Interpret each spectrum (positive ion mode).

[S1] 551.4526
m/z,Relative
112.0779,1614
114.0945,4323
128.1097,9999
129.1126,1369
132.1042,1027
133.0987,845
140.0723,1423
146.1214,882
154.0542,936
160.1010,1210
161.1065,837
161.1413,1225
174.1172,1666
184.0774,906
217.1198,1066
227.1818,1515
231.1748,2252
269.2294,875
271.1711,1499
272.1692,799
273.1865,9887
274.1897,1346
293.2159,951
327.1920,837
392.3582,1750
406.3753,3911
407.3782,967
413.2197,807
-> Fragments with one fitting formula: 161.1413 C6H17N4O+, 140.0723 C7H10NO2+. Retention 588 s.

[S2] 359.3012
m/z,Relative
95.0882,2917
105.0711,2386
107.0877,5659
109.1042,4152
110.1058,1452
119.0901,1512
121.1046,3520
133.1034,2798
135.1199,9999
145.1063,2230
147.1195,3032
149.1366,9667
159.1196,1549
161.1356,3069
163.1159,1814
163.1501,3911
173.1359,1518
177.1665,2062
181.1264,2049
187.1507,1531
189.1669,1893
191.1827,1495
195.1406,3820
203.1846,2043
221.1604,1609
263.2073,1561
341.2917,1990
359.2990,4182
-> Mass differences fit H2O to 341.2917. Fragments with one fitting formula: 163.1501 C12H19+. Retention 590 s.

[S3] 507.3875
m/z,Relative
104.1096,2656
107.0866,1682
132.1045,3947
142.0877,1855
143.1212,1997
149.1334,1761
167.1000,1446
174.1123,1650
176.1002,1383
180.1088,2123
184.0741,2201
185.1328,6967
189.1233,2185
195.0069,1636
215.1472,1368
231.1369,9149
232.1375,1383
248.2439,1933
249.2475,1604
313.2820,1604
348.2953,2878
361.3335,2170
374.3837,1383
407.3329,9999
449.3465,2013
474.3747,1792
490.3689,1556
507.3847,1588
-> Mass differences fit C6H10O4 to 361.3335. Fragments with one fitting formula: 149.1334 C11H17+, 107.0866 C8H11+. Retention 597 s.

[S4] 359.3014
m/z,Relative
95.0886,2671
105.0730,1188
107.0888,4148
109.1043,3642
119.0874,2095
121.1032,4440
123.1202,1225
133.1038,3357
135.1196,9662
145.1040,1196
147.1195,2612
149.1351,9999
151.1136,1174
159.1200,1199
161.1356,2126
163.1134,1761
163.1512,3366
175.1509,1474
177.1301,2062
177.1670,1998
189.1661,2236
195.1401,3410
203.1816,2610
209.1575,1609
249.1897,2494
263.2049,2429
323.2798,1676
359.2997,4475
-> Mass differences fit 2 H2O to 323.2798. Fragments with one fitting formula: 151.1136 C10H15O+. Retention 600 s.

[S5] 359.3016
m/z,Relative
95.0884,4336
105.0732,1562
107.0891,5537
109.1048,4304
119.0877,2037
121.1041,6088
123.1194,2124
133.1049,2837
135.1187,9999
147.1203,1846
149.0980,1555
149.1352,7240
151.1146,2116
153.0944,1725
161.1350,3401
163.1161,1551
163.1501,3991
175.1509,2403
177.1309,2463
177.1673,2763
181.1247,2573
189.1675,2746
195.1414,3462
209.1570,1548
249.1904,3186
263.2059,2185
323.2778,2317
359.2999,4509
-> Fragments with one fitting formula: 163.1501 C12H19+, 135.1187 C10H15+. Retention 601 s.

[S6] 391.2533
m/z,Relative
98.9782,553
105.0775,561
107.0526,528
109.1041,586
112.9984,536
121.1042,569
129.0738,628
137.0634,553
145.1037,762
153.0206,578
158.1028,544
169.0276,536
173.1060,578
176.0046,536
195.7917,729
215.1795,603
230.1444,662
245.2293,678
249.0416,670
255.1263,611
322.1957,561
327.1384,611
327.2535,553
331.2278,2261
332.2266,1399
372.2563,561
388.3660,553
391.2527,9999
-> Not annotated. Retention 609 s.

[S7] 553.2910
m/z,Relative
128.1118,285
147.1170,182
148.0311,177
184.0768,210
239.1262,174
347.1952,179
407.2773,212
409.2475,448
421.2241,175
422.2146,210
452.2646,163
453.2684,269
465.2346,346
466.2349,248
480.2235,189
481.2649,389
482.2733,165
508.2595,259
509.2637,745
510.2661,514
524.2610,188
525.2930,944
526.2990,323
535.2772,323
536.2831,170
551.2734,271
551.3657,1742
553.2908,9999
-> Mass differences fit H2O to 535.2772, CO to 525.2930. Retention 613 s.

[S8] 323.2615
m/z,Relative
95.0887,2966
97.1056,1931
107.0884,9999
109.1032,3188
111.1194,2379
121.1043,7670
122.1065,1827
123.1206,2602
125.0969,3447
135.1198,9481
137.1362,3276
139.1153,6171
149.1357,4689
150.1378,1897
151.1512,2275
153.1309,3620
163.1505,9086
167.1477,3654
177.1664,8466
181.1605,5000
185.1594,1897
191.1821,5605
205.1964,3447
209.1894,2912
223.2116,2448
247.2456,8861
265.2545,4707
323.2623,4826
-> Tentative composition C20H35O3+. A better scan would help confirm this. Much of the strong signal is not assigned to this ion. Retention 619 s.

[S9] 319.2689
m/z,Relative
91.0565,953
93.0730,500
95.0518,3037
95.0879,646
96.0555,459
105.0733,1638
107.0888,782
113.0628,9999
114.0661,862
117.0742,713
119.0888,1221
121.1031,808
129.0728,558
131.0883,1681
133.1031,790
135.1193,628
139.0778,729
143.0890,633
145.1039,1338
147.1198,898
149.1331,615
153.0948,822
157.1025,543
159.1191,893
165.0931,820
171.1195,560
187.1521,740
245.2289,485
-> Fragments with one fitting formula: 121.1031 C9H13+. Retention 628 s.

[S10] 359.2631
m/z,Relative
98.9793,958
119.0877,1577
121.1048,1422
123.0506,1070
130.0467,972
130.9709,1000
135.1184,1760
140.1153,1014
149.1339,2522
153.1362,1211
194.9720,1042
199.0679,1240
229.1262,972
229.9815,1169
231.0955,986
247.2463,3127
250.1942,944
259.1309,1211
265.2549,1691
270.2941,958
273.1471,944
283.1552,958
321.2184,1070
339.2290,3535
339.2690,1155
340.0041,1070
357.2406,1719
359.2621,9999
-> Fragments with one fitting formula: 149.1339 C11H17+, 135.1184 C10H15+. Retention 629 s.

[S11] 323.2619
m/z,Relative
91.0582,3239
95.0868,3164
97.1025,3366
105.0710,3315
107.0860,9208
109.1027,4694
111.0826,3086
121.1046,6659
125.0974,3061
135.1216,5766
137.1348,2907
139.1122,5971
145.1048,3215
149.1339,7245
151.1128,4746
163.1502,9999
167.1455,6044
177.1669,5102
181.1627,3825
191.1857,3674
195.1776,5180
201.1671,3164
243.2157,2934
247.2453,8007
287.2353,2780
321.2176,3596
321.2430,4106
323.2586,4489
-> Ion formula C20H35O3+; adduct and structure open. A better scan would help confirm this. Much of the strong signal is not assigned to this ion. Retention 631 s.

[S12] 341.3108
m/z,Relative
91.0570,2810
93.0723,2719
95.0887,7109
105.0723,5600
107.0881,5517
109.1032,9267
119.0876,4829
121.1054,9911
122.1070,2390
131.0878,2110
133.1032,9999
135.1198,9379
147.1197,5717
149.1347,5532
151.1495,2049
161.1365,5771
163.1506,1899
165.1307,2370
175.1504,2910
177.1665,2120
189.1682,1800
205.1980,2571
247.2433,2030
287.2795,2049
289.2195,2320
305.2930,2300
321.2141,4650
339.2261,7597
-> Mass differences fit 3 H2O to 287.2795. Retention 633 s.

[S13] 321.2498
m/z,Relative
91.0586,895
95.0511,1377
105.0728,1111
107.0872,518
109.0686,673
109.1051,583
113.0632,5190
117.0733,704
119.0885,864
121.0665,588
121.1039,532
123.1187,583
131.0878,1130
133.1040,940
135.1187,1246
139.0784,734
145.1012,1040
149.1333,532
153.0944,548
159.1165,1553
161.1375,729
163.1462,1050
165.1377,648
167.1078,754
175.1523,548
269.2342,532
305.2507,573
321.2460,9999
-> Fragments with one fitting formula: 123.1187 C9H15+, 107.0872 C8H11+, 95.0511 C6H7O+. Retention 640 s.

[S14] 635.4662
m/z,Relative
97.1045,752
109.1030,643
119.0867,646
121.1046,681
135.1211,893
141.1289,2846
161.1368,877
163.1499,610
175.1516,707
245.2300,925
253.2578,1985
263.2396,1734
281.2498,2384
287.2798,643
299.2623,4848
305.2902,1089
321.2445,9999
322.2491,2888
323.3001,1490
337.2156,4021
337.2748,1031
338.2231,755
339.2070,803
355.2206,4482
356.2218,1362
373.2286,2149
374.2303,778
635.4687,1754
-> Fragments with one fitting formula: 163.1499 C12H19+, 109.1030 C8H13+. Retention 645 s.

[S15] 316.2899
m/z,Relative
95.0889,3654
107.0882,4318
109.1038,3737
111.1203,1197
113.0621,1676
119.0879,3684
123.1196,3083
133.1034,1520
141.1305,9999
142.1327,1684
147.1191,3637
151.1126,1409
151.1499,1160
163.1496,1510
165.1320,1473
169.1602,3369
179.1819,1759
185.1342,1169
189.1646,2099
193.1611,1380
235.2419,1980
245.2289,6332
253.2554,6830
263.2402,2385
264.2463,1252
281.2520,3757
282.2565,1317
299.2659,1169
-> Mass differences fit NH3 to 299.2659, H2O + NH3 to 281.2520. Retention 650 s.

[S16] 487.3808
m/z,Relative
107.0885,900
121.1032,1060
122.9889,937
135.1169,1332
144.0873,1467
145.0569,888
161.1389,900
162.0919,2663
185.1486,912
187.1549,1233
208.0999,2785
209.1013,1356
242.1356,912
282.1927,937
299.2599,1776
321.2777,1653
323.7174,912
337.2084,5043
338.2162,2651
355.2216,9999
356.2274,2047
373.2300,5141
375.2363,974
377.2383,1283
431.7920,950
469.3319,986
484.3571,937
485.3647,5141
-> Fragments with one fitting formula: 161.1389 C6H17N4O+. Retention 652 s.

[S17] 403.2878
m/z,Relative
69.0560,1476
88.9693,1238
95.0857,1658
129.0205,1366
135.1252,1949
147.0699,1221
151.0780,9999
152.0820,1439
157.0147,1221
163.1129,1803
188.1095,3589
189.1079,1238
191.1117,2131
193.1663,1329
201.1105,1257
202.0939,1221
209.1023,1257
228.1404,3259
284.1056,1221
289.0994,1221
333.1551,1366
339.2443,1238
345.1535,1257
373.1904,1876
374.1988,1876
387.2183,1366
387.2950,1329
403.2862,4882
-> Tentative composition C25H39O4+. A better scan would help confirm this. Much of the strong signal is not assigned to this ion. Retention 663 s.

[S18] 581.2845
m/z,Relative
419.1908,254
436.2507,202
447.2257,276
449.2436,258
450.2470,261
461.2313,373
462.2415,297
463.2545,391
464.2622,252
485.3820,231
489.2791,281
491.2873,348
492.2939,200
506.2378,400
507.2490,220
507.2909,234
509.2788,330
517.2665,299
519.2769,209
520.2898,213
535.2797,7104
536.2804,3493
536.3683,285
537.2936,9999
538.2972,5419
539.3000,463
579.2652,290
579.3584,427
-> Mass differences fit CO2 to 537.2936, CH2O2 to 535.2797. Retention 666 s.

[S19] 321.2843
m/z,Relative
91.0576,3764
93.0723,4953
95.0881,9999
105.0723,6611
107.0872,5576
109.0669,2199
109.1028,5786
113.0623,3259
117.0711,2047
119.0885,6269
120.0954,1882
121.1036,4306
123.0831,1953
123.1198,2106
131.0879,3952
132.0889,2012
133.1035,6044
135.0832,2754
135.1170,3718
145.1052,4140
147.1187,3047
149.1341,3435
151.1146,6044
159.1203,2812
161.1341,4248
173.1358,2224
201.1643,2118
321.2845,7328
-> Fragments with one fitting formula: 109.1028 C8H13+, 107.0872 C8H11+. Retention 670 s.

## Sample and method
Source: Homo sapiens
Mass spectrometer: maXis
Study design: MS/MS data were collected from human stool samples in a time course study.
Method: maXis instrument, MS/MS
Material: stool
Project: Human Stool Study from Human Stool
Keywords: Human, Time Course, Stool
